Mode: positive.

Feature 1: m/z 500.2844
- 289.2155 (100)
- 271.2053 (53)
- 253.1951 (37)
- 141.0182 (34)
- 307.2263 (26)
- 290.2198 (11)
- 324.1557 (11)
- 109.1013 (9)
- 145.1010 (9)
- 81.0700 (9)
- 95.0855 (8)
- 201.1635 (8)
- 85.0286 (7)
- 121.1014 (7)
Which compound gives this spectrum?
Tentatively 11-beta-hydroxyandrosterone-3-glucuronide, CC12CC(O)C3C(CCC4CC(OC5OC(C(=O)O)C(O)C(O)C5O)CCC43C)C1CCC2=O or a related isomer (C25H38O9, [M+NH4]+). Class: Steroids and steroid derivatives. Estimated probability 0.51. Retention time: 236 s.
Assigned peaks: m/z 324.1557 C17H24O6+• | m/z 307.2263 C19H31O3+ | m/z 289.2155 C19H29O2+ | m/z 271.2053 C19H27O+ | m/z 253.1951 C19H25+ | m/z 201.1635 C15H21+ | m/z 145.1010 C11H13+ | m/z 141.0182 C6H5O4+ | m/z 121.1014 C9H13+ | m/z 109.1013 C8H13+ | m/z 95.0855 C7H11+ | m/z 85.0286 C4H5O2+ | m/z 81.0700 C6H9+
Candidates for C25H38O9 [M+NH4]+, with the chance of each: 11-beta-hydroxyandrosterone-3-glucuronide, CC12CC(O)C3C(CCC4CC(OC5OC(C(=O)O)C(O)C(O)C5O)CCC43C)C1CCC2=O 41% | CC12CCC3C(CCC4CC(OC5OC(C(=O)O)C(O)C(O)C5O)CC(O)C43C)C1CCC2=O 7% | other 52%

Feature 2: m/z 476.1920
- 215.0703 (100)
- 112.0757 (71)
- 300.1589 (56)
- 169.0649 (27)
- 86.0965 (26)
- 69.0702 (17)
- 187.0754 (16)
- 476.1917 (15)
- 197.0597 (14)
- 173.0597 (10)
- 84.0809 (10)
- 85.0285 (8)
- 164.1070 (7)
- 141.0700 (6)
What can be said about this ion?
Ion C24H30NO9+, likely [M+H]+ of C24H29NO9; structure open. Estimated probability 0.84. Retention time: 236 s.
Assigned peaks: m/z 476.1917 C24H30NO9+ (precursor) | m/z 300.1589 C18H22NO3+ | m/z 215.0703 C13H11O3+ | m/z 197.0597 C13H9O2+ | m/z 187.0754 C12H11O2+ | m/z 173.0597 C11H9O2+ | m/z 169.0649 C12H9O+ | m/z 164.1070 C10H14NO+ | m/z 141.0700 C11H9+ | m/z 112.0757 C6H10NO+ | m/z 86.0965 C5H12N+ | m/z 85.0285 C4H5O2+ | m/z 84.0809 C5H10N+ | m/z 69.0702 C5H9+

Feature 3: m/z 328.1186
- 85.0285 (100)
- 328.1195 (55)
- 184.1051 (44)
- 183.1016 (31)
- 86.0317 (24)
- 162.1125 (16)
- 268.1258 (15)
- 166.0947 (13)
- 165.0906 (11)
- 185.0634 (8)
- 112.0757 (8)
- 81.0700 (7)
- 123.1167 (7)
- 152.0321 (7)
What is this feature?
Ion C13H23NNaO5S+, likely [M+Na]+ of C13H23NO5S; structure open. Class: Carboxylic acids and derivatives. Another ion of the same compound would help confirm this. Estimated probability 0.88. Retention time: 236 s.
Assigned peaks: m/z 328.1195 C13H23NNaO5S+ (precursor) | m/z 185.0634 C9H13O2S+ | m/z 183.1016 C10H15O3+ | m/z 165.0906 C10H13O2+ | m/z 162.1125 C7H16NO3+ | m/z 152.0321 C5H7NNaO3+ | m/z 123.1167 C9H15+ | m/z 112.0757 C6H10NO+ | m/z 85.0285 C4H5O2+ | m/z 81.0700 C6H9+

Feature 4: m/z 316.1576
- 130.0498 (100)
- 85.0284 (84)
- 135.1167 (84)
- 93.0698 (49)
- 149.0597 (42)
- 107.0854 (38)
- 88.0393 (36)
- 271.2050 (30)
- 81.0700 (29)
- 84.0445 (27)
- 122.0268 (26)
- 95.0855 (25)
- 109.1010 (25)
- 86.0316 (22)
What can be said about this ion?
Ion formula probably C15H26NO4S+. A better scan would help confirm this. Estimated probability 0.90. Retention time: 236 s.
Assigned peaks: m/z 149.0597 C9H9O2+ | m/z 135.1167 C10H15+ | m/z 130.0498 C5H8NO3+ | m/z 122.0268 C3H8NO2S+ | m/z 109.1010 C8H13+ | m/z 107.0854 C8H11+ | m/z 95.0855 C7H11+ | m/z 93.0698 C7H9+ | m/z 88.0393 C3H6NO2+ | m/z 85.0284 C4H5O2+ | m/z 84.0445 C4H6NO+ | m/z 81.0700 C6H9+

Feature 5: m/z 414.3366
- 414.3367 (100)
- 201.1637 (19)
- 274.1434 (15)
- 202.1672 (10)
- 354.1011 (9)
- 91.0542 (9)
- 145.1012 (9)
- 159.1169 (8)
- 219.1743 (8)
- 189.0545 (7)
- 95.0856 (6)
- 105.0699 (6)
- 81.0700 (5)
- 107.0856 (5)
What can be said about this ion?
Low-mass fragments fit 159.1169 C12H15+, 145.1012 C11H13+, 107.0856 C8H11+, 105.0699 C8H9+, 95.0856 C7H11+, 91.0542 C7H7+, 81.0700 C6H9+. Retention time: 236 s.

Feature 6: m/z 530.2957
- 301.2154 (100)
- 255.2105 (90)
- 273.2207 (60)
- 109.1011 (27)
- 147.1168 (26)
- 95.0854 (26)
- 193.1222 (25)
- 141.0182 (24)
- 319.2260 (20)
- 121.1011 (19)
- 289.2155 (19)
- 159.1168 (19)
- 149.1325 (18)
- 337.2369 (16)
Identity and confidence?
Ion C26H44NO10+, likely [M+NH4]+ of C26H40O10; structure open. A better scan would help confirm this. Estimated probability 0.88. Retention time: 237 s.
Assigned peaks: m/z 337.2369 C20H33O4+ | m/z 319.2260 C20H31O3+ | m/z 301.2154 C20H29O2+ | m/z 289.2155 C19H29O2+ | m/z 273.2207 C19H29O+ | m/z 255.2105 C19H27+ | m/z 193.1222 C12H17O2+ | m/z 159.1168 C12H15+ | m/z 149.1325 C11H17+ | m/z 147.1168 C11H15+ | m/z 141.0182 C6H5O4+ | m/z 121.1011 C9H13+ | m/z 109.1011 C8H13+ | m/z 95.0854 C7H11+

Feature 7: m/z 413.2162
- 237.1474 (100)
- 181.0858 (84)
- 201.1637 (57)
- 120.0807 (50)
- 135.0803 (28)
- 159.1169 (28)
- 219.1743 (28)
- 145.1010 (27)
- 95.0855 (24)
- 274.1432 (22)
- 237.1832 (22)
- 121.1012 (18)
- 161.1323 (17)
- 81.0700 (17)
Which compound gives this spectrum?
Mass differences fit C6H8O6 to 237.1832. Low-mass fragments fit 161.1323 C12H17+, 159.1169 C12H15+, 145.1010 C11H13+, 135.0803 C9H11O+, 121.1012 C9H13+, 120.0807 C8H10N+, 95.0855 C7H11+, 81.0700 C6H9+. Retention time: 238 s.

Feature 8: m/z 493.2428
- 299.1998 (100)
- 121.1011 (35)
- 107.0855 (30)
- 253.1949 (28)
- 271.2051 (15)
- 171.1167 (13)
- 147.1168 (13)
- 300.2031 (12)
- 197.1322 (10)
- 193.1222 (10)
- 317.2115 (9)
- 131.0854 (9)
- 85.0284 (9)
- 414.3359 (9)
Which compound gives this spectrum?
Ion formula probably C26H37O9+. Estimated probability 0.70. Retention time: 239 s.
Assigned peaks: m/z 317.2115 C20H29O3+ | m/z 299.1998 C20H27O2+ | m/z 271.2051 C19H27O+ | m/z 253.1949 C19H25+ | m/z 197.1322 C15H17+ | m/z 193.1222 C12H17O2+ | m/z 171.1167 C13H15+ | m/z 147.1168 C11H15+ | m/z 131.0854 C10H11+ | m/z 121.1011 C9H13+ | m/z 107.0855 C8H11+ | m/z 85.0284 C4H5O2+

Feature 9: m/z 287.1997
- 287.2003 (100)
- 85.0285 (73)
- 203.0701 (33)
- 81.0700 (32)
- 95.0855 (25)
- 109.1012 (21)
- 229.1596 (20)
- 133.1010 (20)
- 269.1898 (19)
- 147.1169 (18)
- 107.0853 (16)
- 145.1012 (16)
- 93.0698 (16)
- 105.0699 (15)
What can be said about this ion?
Ion formula probably C19H27O2+. Estimated probability 0.80. Retention time: 240 s.
Assigned peaks: m/z 287.2003 C19H27O2+ (precursor) | m/z 269.1898 C19H25O+ (H2O lost) | m/z 229.1596 C16H21O+ (C3H6O lost) | m/z 147.1169 C11H15+ | m/z 145.1012 C11H13+ | m/z 133.1010 C10H13+ | m/z 109.1012 C8H13+ | m/z 107.0853 C8H11+ | m/z 105.0699 C8H9+ | m/z 95.0855 C7H11+ | m/z 93.0698 C7H9+ | m/z 85.0285 C4H5O2+ | m/z 81.0700 C6H9+

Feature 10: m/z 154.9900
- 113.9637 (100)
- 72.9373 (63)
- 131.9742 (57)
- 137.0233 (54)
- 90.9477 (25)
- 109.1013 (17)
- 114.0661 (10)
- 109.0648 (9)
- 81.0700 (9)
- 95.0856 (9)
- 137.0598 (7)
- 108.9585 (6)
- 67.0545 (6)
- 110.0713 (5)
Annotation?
Probably not a sample metabolite as such: iron adduct ion, FeC4H7N2O+. Estimated probability 0.93. Retention time: 240 s.

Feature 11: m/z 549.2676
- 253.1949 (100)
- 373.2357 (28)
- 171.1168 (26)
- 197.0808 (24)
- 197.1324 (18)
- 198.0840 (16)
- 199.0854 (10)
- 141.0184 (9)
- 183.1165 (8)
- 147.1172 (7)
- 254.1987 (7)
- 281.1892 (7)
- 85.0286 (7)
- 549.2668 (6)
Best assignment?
Ion C27H42NaO10+, likely [M+Na]+ of C27H42O10; structure open. Class: Steroids and steroid derivatives. A better scan would help confirm this. Estimated probability 0.87. Retention time: 241 s.
Assigned peaks: m/z 549.2668 C27H42NaO10+ (precursor) | m/z 373.2357 C21H34NaO4+ | m/z 281.1892 C20H25O+ | m/z 253.1949 C19H25+ | m/z 197.1324 C15H17+ | m/z 197.0808 C10H13O4+ | m/z 183.1165 C14H15+ | m/z 171.1168 C13H15+ | m/z 147.1172 C11H15+ | m/z 141.0184 C6H5O4+ | m/z 85.0286 C4H5O2+

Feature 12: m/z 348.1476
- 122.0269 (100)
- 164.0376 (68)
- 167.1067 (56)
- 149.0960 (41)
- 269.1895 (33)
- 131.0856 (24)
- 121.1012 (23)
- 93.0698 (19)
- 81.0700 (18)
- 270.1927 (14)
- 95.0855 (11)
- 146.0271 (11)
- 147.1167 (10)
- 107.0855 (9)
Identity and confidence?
Ion C15H26NO6S+, likely [M+H]+ of C15H25NO6S; structure open. Class: Carboxylic acids and derivatives. Estimated probability 0.71. Retention time: 241 s.
Assigned peaks: m/z 167.1067 C10H15O2+ | m/z 164.0376 C5H10NO3S+ | m/z 149.0960 C10H13O+ | m/z 147.1167 C11H15+ | m/z 146.0271 C5H8NO2S+ | m/z 131.0856 C10H11+ | m/z 122.0269 C3H8NO2S+ | m/z 121.1012 C9H13+ | m/z 107.0855 C8H11+ | m/z 95.0855 C7H11+ | m/z 93.0698 C7H9+ | m/z 81.0700 C6H9+

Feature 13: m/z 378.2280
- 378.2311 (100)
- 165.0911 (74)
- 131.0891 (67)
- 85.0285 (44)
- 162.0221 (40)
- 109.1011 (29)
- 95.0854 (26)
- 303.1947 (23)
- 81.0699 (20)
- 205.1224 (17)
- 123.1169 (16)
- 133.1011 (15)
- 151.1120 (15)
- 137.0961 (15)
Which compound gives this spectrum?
Low-mass fragments fit 151.1120 C10H15O+, 137.0961 C9H13O+, 133.1011 C10H13+, 123.1169 C9H15+, 109.1011 C8H13+, 95.0854 C7H11+, 85.0285 C4H5O2+, 81.0699 C6H9+. Retention time: 242 s.

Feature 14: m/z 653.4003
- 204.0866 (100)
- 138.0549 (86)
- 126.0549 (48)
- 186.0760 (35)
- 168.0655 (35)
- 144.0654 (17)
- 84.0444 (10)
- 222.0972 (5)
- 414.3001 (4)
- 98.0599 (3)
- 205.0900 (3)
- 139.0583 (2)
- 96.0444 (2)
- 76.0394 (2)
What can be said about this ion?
Tentatively CC(=O)NC1C(OC2CCC3(C)C(C2)CC(O)C2C3CCC3(C)C(C(C)CCC(=O)NCC(=O)O)CCC23)OC(CO)C(O)C1O or a related isomer (C34H56N2O10, [M+H]+). Class: Steroids and steroid derivatives. Estimated probability 0.51. Retention time: 242 s.
Assigned peaks: m/z 222.0972 C8H16NO6+ | m/z 204.0866 C8H14NO5+ | m/z 186.0760 C8H12NO4+ | m/z 168.0655 C8H10NO3+ | m/z 144.0654 C6H10NO3+ | m/z 138.0549 C7H8NO2+ | m/z 126.0549 C6H8NO2+ | m/z 84.0444 C4H6NO+
Candidates for C34H56N2O10 [M+H]+, with the chance of each: CC(=O)NC1C(OC2CC3CC(O)CCC3(C)C3CCC4(C)C(C(C)CCC(=O)NCC(=O)O)CCC4C23)OC(CO)C(O)C1O 30% | CC(=O)NC1C(OC2CCC3(C)C(C2)CC(O)C2C3CCC3(C)C(C(C)CCC(=O)NCC(=O)O)CCC23)OC(CO)C(O)C1O 20% | other 50%

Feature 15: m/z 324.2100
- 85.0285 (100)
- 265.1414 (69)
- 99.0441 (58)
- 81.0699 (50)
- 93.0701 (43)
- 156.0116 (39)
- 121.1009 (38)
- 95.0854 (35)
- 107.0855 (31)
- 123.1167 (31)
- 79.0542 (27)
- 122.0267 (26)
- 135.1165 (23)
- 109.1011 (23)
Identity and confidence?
Low-mass fragments fit 135.1165 C10H15+, 123.1167 C9H15+, 121.1009 C9H13+, 109.1011 C8H13+, 107.0855 C8H11+, 99.0441 C5H7O2+, 95.0854 C7H11+, 93.0701 C7H9+, 85.0285 C4H5O2+, 81.0699 C6H9+, 79.0542 C6H7+. Retention time: 243 s.

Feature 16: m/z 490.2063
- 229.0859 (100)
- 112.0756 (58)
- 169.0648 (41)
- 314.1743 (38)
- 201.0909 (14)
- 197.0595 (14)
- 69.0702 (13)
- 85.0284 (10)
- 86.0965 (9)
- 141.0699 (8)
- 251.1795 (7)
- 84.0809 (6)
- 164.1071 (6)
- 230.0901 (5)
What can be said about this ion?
Ion C25H32NO9+, likely [M+H]+ of C25H31NO9; structure open. Class: Organooxygen compounds. Estimated probability 0.87. Retention time: 244 s.
Assigned peaks: m/z 314.1743 C19H24NO3+ | m/z 251.1795 C19H23+ | m/z 229.0859 C14H13O3+ | m/z 201.0909 C13H13O2+ | m/z 197.0595 C13H9O2+ | m/z 169.0648 C12H9O+ | m/z 164.1071 C10H14NO+ | m/z 141.0699 C11H9+ | m/z 112.0756 C6H10NO+ | m/z 86.0965 C5H12N+ | m/z 85.0284 C4H5O2+ | m/z 84.0809 C5H10N+ | m/z 69.0702 C5H9+
Candidates for C25H31NO9 [M+H]+, with the chance of each: COc1cc(C=CC=CC=CC(=O)N2CCCCC2)ccc1OC1OC(C(=O)O)C(O)C(O)C1O (in silico) 15% | other 85%

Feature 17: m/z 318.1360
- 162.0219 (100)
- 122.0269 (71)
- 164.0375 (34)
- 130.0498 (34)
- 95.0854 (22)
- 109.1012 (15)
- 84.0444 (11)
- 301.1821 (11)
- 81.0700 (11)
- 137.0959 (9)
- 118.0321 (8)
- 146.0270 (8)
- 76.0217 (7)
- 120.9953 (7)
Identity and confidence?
Ion formula probably C14H24NO5S+. Estimated probability 0.53. Retention time: 244 s.
Assigned peaks: m/z 164.0375 C5H10NO3S+ | m/z 162.0219 C5H8NO3S+ | m/z 146.0270 C5H8NO2S+ | m/z 137.0959 C9H13O+ | m/z 130.0498 C5H8NO3+ | m/z 122.0269 C3H8NO2S+ | m/z 120.9953 C3H5O3S+ | m/z 118.0321 C4H8NOS+ | m/z 109.1012 C8H13+ | m/z 95.0854 C7H11+ | m/z 84.0444 C4H6NO+ | m/z 81.0700 C6H9+ | m/z 76.0217 C2H6NS+

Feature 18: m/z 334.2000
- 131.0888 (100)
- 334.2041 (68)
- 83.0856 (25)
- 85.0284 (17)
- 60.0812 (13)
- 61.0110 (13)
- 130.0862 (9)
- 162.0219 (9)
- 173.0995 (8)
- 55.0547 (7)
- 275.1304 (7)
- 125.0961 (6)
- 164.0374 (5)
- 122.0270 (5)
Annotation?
Low-mass fragments fit 130.0862 C6H12NO2+, 125.0961 C8H13O+, 85.0284 C4H5O2+, 83.0856 C6H11+, 60.0812 C3H10N+, 55.0547 C4H7+. Retention time: 244 s.

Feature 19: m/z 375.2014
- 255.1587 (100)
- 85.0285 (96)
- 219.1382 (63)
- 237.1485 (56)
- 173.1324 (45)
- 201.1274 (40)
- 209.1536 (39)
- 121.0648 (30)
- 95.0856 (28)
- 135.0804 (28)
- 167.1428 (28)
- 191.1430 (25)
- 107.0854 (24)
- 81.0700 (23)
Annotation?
Ion C18H31O8+, likely [M+H]+ of C18H30O8; structure open. Estimated probability 0.79. Retention time: 244 s.
Assigned peaks: m/z 255.1587 C14H23O4+ | m/z 237.1485 C14H21O3+ | m/z 209.1536 C13H21O2+ | m/z 201.1274 C14H17O+ | m/z 191.1430 C13H19O+ | m/z 173.1324 C13H17+ | m/z 167.1428 C11H19O+ | m/z 135.0804 C9H11O+ | m/z 121.0648 C8H9O+ | m/z 107.0854 C8H11+ | m/z 95.0856 C7H11+ | m/z 85.0285 C4H5O2+ | m/z 81.0700 C6H9+

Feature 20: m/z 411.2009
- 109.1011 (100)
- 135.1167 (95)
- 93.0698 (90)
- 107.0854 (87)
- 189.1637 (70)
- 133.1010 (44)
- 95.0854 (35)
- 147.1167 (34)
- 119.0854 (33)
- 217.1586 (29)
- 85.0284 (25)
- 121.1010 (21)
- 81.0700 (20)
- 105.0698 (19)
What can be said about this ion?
Ion formula probably C21H31O8+. Estimated probability 0.81. Retention time: 246 s.
Assigned peaks: m/z 217.1586 C15H21O+ | m/z 189.1637 C14H21+ | m/z 147.1167 C11H15+ | m/z 135.1167 C10H15+ | m/z 133.1010 C10H13+ | m/z 121.1010 C9H13+ | m/z 119.0854 C9H11+ | m/z 109.1011 C8H13+ | m/z 107.0854 C8H11+ | m/z 105.0698 C8H9+ | m/z 95.0854 C7H11+ | m/z 93.0698 C7H9+ | m/z 85.0284 C4H5O2+ | m/z 81.0700 C6H9+

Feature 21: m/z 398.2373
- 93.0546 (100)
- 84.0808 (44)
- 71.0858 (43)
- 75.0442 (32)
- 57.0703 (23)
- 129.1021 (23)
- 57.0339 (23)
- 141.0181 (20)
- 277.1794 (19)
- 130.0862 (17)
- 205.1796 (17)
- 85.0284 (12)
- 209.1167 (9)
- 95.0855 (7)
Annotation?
Ion formula probably C17H36NO9+. The call may need more than this one scan. Estimated probability 0.69. Retention time: 247 s.
Assigned peaks: m/z 209.1167 C12H17O3+ | m/z 205.1796 C11H25O3+ | m/z 141.0181 C6H5O4+ | m/z 95.0855 C7H11+ | m/z 93.0546 C3H9O3+ | m/z 85.0284 C4H5O2+ | m/z 75.0442 C3H7O2+ | m/z 71.0858 C5H11+ | m/z 57.0703 C4H9+ | m/z 57.0339 C3H5O+

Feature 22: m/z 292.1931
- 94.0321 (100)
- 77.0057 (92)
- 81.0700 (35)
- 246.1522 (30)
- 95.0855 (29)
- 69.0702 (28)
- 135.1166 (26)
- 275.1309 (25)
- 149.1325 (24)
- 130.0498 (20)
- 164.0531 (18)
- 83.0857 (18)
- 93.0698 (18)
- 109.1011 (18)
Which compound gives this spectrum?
Mass differences fit C2H6O to 246.1522. Formula candidates: C14H30NO3S+ (score 0.61, explains 91%). Top candidate: [M+H]+ of C14H29NO3S. Under C14H30NO3S+: main product ions: 246.1522 C12H24NO2S+, 149.1325 C11H17+, 135.1166 C10H15+, 130.0498 C5H8NO3+, 109.1011 C8H13+, 95.0855 C7H11+, 94.0321 C2H8NOS+, 93.0698 C7H9+, 83.0857 C6H11+, 81.0700 C6H9+, 77.0057 C2H5OS+, 69.0702 C5H9+. Retention time: 249 s.

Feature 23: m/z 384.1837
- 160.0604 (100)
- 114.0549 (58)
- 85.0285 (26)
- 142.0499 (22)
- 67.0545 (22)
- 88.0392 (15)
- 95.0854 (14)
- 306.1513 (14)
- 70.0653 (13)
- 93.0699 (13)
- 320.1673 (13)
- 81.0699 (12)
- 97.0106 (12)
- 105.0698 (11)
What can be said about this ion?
Mass differences fit CH2O2 + H2O to 320.1673. Formula candidates: C19H30NO5S+ (score 0.89, explains 100%). Top candidate: [M+H]+ of C19H29NO5S. Under C19H30NO5S+: assigned ions: 320.1673 C18H26NO2S+, 306.1513 C17H24NO2S+, 160.0604 C6H10NO4+, 142.0499 C6H8NO3+, 114.0549 C5H8NO2+, 105.0698 C8H9+, 97.0106 C5H5S+, 95.0854 C7H11+, 93.0699 C7H9+, 88.0392 C3H6NO2+, 85.0285 C4H5O2+, 81.0699 C6H9+, 70.0653 C4H8N+, 67.0545 C5H7+. Retention time: 249 s.

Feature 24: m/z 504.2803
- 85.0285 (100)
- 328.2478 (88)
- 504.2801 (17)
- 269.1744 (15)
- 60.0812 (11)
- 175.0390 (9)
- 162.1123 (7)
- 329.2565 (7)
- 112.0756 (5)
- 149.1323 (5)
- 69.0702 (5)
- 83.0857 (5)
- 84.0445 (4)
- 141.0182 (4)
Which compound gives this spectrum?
Ion formula probably C24H42NO10+. A better scan would help confirm this. Estimated probability 0.75. Retention time: 249 s.
Assigned peaks: m/z 504.2801 C24H42NO10+ (precursor) | m/z 328.2478 C18H34NO4+ | m/z 269.1744 C15H25O4+ | m/z 175.0390 C10H7O3+ | m/z 162.1123 C7H16NO3+ | m/z 149.1323 C11H17+ | m/z 112.0756 C6H10NO+ | m/z 85.0285 C4H5O2+ | m/z 83.0857 C6H11+ | m/z 69.0702 C5H9+ | m/z 60.0812 C3H10N+

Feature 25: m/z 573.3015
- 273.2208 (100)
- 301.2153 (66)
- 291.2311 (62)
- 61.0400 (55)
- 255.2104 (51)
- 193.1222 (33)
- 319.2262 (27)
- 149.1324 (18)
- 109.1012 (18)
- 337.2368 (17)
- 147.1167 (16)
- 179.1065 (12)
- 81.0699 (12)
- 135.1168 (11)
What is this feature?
Low-mass fragments fit 149.1324 C11H17+, 147.1167 C11H15+, 135.1168 C10H15+, 109.1012 C8H13+, 81.0699 C6H9+. Formula candidates: C27H45N2O11+ (score 0.33, explains 100%). Retention time: 250 s.

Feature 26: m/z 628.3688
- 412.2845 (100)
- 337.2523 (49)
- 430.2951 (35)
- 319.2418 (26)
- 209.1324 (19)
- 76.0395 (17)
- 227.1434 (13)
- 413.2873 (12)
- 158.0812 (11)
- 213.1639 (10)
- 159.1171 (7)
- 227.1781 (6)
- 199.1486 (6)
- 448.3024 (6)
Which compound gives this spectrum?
Ion C32H54NO11+, likely [M+H]+ of C32H53NO11; structure open. Class: Steroids and steroid derivatives. Estimated probability 0.97. Retention time: 251 s.
Assigned peaks: m/z 430.2951 C26H40NO4+ | m/z 337.2523 C24H33O+ | m/z 319.2418 C24H31+ | m/z 227.1434 C16H19O+ | m/z 213.1639 C16H21+ | m/z 209.1324 C16H17+ | m/z 199.1486 C15H19+ | m/z 159.1171 C12H15+ | m/z 158.0812 C7H12NO3+ | m/z 76.0395 C2H6NO2+
Candidates for C32H53NO11 [M+H]+, with the chance of each: CC(CCC(=O)NCC(=O)O)C1CCC2C3C(O)CC4CC(OC5OC(CO)C(O)C(O)C5O)CCC4(C)C3CC(O)C12C (in silico) 8% | CC(CCC(=O)NCC(=O)O)C1CCC2C3C(O)CC4CC(O)CCC4(C)C3CC(OC3OC(CO)C(O)C(O)C3O)C12C (in silico) 3% | other 89%

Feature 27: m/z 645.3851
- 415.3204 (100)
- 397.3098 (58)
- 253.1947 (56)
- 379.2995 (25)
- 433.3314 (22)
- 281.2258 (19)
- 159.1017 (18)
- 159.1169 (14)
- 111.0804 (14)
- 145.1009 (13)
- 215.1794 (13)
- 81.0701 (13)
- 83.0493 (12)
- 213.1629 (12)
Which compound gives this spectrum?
Ion formula probably C33H57O12+. Estimated probability 0.59. Retention time: 252 s.
Assigned peaks: m/z 433.3314 C27H45O4+ | m/z 415.3204 C27H43O3+ | m/z 281.2258 C21H29+ | m/z 253.1947 C19H25+ | m/z 215.1794 C16H23+ | m/z 213.1629 C16H21+ | m/z 159.1169 C12H15+ | m/z 159.1017 C8H15O3+ | m/z 145.1009 C11H13+ | m/z 111.0804 C7H11O+ | m/z 83.0493 C5H7O+ | m/z 81.0701 C6H9+

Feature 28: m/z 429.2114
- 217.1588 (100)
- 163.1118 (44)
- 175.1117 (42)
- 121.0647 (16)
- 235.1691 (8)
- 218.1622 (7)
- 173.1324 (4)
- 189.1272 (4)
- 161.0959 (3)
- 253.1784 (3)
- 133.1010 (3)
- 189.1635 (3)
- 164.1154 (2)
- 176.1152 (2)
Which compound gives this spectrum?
Ion C21H33O9+, likely [M+H]+ of C21H32O9; structure open. Estimated probability 0.86. Retention time: 253 s.
Assigned peaks: m/z 235.1691 C15H23O2+ | m/z 217.1588 C15H21O+ | m/z 175.1117 C12H15O+ | m/z 163.1118 C11H15O+ | m/z 121.0647 C8H9O+

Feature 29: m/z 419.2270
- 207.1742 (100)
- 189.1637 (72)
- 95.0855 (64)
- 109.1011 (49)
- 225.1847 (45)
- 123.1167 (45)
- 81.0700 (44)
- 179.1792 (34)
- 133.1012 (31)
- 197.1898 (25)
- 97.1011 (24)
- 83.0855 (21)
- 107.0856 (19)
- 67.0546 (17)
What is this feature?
Ion C20H35O9+, likely [M+H]+ of C20H34O9; structure open. Estimated probability 0.86. Retention time: 253 s.
Assigned peaks: m/z 225.1847 C14H25O2+ | m/z 207.1742 C14H23O+ | m/z 197.1898 C13H25O+ | m/z 189.1637 C14H21+ | m/z 179.1792 C13H23+ | m/z 133.1012 C10H13+ | m/z 123.1167 C9H15+ | m/z 109.1011 C8H13+ | m/z 107.0856 C8H11+ | m/z 97.1011 C7H13+ | m/z 95.0855 C7H11+ | m/z 83.0855 C6H11+ | m/z 81.0700 C6H9+ | m/z 67.0546 C5H7+

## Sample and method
Sample origin: Homo sapiens
MS platform: Q Exactive
Preparation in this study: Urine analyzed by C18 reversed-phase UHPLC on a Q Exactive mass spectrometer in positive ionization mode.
Material: urine
Method: C18 RP-UHPLC positive mode, Q Exactive
Clinical group: healthy
Study: SEED Grants - - Urine
Keywords: GNPS, Urine, SEED Grants, Metabolomics
